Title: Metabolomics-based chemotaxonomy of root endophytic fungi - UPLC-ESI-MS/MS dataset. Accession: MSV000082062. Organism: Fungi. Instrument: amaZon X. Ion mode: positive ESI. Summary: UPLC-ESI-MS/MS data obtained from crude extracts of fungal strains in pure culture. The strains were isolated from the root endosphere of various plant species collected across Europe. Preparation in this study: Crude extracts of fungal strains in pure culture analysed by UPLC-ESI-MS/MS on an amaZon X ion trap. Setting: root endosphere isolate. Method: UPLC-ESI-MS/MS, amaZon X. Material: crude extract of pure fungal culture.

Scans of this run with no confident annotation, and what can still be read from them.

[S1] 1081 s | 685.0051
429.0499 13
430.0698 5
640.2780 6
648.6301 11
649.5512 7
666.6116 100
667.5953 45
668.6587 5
Likely inorganic or metal-containing ion. This scan alone may not settle the call.

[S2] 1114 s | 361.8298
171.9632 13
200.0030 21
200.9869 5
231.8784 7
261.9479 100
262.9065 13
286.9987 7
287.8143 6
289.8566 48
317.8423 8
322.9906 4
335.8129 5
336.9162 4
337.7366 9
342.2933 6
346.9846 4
Likely inorganic or metal-containing ion.

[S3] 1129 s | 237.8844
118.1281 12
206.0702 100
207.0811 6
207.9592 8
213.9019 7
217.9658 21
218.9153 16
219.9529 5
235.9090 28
Likely inorganic or metal-containing ion.
